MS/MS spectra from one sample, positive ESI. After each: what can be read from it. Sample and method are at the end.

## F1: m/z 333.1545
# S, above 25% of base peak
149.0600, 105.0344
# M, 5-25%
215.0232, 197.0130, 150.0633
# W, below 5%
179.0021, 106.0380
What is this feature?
Tentatively Diethylene glycol dibenzoate, O=C(OCCOCCOC(=O)c1ccccc1)c1ccccc1 (C18H18O5, [M+NH4]+). What was isolated is the M+1 isotope of that ion. Confidence 0.69. RT 358 s.

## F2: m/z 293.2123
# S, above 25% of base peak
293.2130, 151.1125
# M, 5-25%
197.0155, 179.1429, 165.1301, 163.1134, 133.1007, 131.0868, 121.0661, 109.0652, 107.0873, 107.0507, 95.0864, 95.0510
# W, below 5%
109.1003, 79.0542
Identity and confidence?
The ion is C18H29O3+. This scan alone may not settle the call. Confidence 0.97. RT 374 s.
Peak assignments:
79.0542 C6H7+
95.0510 C6H7O+
95.0864 C7H11+
107.0507 C7H7O+
107.0873 C8H11+
109.0652 C7H9O+
109.1003 C8H13+
121.0661 C8H9O+
131.0868 C10H11+
133.1007 C10H13+
151.1125 C10H15O+
163.1134 C11H15O+
179.1429 C12H19O+
293.2130 C18H29O3+ (precursor)

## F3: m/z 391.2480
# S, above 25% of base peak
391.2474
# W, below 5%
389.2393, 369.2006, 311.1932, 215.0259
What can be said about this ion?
Ion formula probably C23H35O5+. This scan alone may not settle the call. RT 379 s.

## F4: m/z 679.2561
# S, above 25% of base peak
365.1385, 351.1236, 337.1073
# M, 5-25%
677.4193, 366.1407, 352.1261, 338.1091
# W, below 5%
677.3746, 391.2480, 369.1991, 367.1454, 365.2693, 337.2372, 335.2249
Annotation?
C38H40NaO10+; most likely C19H20O5 as [2M+Na]+. No structure assigned. This ion alone may not settle the call. Confidence 0.79. RT 381 s.

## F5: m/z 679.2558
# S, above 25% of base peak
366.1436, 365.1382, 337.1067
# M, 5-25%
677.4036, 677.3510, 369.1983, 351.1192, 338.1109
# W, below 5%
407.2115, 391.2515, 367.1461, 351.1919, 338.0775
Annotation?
C38H40NaO10+; most likely C19H20O5 as [2M+Na]+. No structure assigned. Likely class: Benzene and substituted derivatives. This ion alone may not settle the call. Confidence 0.84. RT 383 s.

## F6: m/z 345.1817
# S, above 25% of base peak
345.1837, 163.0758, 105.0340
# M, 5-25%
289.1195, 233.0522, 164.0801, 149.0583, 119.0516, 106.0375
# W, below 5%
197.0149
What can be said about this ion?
C15H31NaO5P+; most likely C15H31O5P as [M+Na]+. No structure assigned. This scan alone may not settle the call. Confidence 0.72. RT 387 s.
Peak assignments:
105.0340 C7H5O+
163.0758 C10H11O2+
289.1195 C11H23NaO5P+
345.1837 C15H31NaO5P+ (precursor)
Structure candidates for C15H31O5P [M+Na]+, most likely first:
butyl 3-dibutoxyphosphorylpropanoate, CCCCOC(=O)CCP(=O)(OCCCC)OCCCC, p=0.33
butyl 2-dibutoxyphosphorylpropanoate, CCCCOC(=O)C(C)P(=O)(OCCCC)OCCCC, p=0.05
none of these, p=0.62

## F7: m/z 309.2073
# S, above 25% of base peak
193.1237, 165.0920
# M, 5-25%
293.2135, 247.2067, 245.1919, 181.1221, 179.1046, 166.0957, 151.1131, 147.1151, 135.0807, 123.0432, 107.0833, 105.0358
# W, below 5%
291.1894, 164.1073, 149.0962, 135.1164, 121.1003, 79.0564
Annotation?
C18H29O4+; most likely C18H28O4 as [M+H]+. No structure assigned. This scan alone may not settle the call. Confidence 0.74. RT 387 s.
Peak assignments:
121.1003 C9H13+
123.0432 C7H7O2+
135.0807 C9H11O+
135.1164 C10H15+
149.0962 C10H13O+
151.1131 C10H15O+
165.0920 C10H13O2+
181.1221 C11H17O2+
193.1237 C12H17O2+
245.1919 C17H25O+
247.2067 C17H27O+

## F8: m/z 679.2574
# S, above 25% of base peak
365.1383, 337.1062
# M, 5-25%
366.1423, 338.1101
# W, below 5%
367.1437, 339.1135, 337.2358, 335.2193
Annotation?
Candidate ion formulas, none certain: C33H43O15+, score 0.29; C31H44NaO15+, score 0.11; C28H43N2O17+, score 0.09. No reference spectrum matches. RT 392 s.

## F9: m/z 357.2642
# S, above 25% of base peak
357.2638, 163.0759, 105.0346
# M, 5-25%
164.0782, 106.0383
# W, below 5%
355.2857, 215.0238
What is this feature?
Candidate ion formulas, none certain: C21H33N4O+, score 0.12. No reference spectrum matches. RT 395 s.

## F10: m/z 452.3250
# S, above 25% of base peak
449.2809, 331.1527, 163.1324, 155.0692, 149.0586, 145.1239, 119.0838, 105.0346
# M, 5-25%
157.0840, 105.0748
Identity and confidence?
Likely Bis[2-(2-butoxyethoxy)ethyl] hexandioate, CCCCOCCOCCOC(=O)CCCCC(=O)OCCOCCOCCCC or a close isomer (C22H42O8, [M+NH4]+). This scan alone may not settle the call. Confidence 0.72. RT 401 s.
Peak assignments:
105.0346 C7H5O+
145.1239 C8H17O2+
149.0586 C9H9O2+
155.0692 C8H11O3+
163.1324 C8H19O3+
Structure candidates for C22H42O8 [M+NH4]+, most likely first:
Bis[2-(2-butoxyethoxy)ethyl] hexandioate, CCCCOCCOCCOC(=O)CCCCC(=O)OCCOCCOCCCC, p=0.42
bis[2-[2-(2-methylpropoxy)ethoxy]ethyl] hexanedioate, CC(C)COCCOCCOC(=O)CCCCC(=O)OCCOCCOCC(C)C, p=0.07
bis[2-(2-butoxyethoxy)ethyl] 2-propylpropanedioate, CCCCOCCOCCOC(=O)C(CCC)C(=O)OCCOCCOCCCC, p=0.04
CC(C)(C)OCCOCCOC(=O)CCCCC(=O)OCCOCCOC(C)(C)C, p=0.03
bis[2-(2-butoxyethoxy)ethyl] 3-methylpentanedioate, CCCCOCCOCCOC(=O)CC(C)CC(=O)OCCOCCOCCCC, p=0.03
none of these, p=0.41

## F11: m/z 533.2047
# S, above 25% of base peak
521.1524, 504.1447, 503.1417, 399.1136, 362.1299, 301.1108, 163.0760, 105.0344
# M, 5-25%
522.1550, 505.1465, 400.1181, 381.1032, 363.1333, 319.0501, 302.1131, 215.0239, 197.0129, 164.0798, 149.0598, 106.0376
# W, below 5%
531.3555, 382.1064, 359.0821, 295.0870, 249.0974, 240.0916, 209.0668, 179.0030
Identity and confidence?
Ion formula probably C26H26FN8O4+. The call may need more than this one scan. Confidence 0.54. RT 405 s.
Structure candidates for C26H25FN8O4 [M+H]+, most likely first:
C#CCN(Cc1cc2c(=O)[nH]c(C)nc2cc1C)c1ccc(C(=O)NC(CCc2nn[nH]n2)C(=O)O)c(F)c1, p=0.36
none of these, p=0.64

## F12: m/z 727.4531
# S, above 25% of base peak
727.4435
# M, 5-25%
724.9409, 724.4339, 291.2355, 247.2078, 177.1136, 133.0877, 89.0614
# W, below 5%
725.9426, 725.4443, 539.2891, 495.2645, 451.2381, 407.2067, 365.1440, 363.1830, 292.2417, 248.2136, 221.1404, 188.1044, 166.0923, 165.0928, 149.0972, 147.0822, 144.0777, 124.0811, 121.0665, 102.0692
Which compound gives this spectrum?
Fragments with one fitting formula: 89.0614 C4H9O2+. Possible markers: 89.0614 (polyethylene glycol unit). No formula scored well. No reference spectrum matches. RT 415 s.

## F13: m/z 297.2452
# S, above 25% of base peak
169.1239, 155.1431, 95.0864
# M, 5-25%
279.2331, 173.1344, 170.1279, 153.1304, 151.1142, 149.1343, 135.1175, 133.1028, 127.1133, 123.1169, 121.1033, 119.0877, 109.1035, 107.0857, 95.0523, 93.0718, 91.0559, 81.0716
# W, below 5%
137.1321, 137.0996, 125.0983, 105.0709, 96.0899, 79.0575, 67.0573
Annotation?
The ion is C18H33O3+. This scan alone may not settle the call. Confidence 0.97. RT 420 s.
Peak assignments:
81.0716 C6H9+
91.0559 C7H7+
93.0718 C7H9+
95.0864 C7H11+
105.0709 C8H9+
107.0857 C8H11+
121.1033 C9H13+
123.1169 C9H15+
127.1133 C8H15O+
133.1028 C10H13+
135.1175 C10H15+
137.1321 C10H17+
149.1343 C11H17+
155.1431 C10H19O+
169.1239 C10H17O2+
279.2331 C18H31O2+

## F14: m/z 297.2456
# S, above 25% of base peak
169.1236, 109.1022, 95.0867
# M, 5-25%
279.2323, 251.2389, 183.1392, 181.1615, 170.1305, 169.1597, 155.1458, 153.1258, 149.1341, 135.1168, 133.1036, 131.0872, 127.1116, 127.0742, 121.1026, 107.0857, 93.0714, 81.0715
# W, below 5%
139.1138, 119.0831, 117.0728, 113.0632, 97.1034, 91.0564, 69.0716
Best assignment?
The ion is C18H33O3+. This scan alone may not settle the call. Confidence 0.98. RT 421 s.
Peak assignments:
69.0716 C5H9+
81.0715 C6H9+
93.0714 C7H9+
95.0867 C7H11+
107.0857 C8H11+
109.1022 C8H13+
121.1026 C9H13+
127.0742 C7H11O2+
127.1116 C8H15O+
131.0872 C10H11+
135.1168 C10H15+
139.1138 C9H15O+
149.1341 C11H17+
153.1258 C10H17O+
169.1236 C10H17O2+
169.1597 C11H21O+
183.1392 C11H19O2+
251.2389 C17H31O+
279.2323 C18H31O2+

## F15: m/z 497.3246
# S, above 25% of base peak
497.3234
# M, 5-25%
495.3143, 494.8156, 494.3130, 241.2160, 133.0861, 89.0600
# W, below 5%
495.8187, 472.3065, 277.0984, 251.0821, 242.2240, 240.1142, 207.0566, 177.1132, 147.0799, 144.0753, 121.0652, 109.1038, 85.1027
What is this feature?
Fragments with one fitting formula: 144.0753 C5H10N3O2+, 89.0600 C4H9O2+, 85.1027 C6H13+. Possible markers: 89.0600 (polyethylene glycol unit). No formula scored well. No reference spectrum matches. RT 428 s.

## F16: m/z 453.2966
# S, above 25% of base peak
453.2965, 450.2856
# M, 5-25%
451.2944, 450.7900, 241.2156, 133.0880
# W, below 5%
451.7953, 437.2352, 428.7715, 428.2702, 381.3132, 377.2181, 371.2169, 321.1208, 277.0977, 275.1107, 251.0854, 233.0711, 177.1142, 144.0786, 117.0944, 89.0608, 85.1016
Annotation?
Ion formula probably C27H42NaO4+. This ion alone may not settle the call. RT 428 s.

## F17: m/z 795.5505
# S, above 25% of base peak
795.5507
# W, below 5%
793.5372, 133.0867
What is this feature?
Ion formula probably C39H80NaO14+. This ion alone may not settle the call. RT 431 s.

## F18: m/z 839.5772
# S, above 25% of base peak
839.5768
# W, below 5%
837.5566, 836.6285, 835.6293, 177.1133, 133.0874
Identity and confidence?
Ion formula probably C41H84NaO15+. This scan alone may not settle the call. RT 434 s.

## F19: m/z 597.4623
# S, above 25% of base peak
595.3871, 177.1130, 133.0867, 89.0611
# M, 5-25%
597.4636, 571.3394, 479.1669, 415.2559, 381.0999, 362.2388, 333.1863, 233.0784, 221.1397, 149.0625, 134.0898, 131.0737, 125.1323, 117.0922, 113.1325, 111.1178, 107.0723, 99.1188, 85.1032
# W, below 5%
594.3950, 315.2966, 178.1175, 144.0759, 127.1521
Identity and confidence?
Fragments with one fitting formula: 125.1323 C9H17+, 113.1325 C8H17+, 111.1178 C8H15+, 99.1188 C7H15+, 89.0611 C4H9O2+, 85.1032 C6H13+. Possible markers: 89.0611 (polyethylene glycol unit). No formula scored well. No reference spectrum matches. RT 435 s.

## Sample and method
Species: Homo sapiens
Instrument: maXis
Preparation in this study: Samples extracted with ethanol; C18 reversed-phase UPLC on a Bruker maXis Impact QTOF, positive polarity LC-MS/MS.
Sample: material: skin swab; clinical group: healthy late preterm infant; method: C18 RP-UPLC maXis Impact positive mode
Keywords: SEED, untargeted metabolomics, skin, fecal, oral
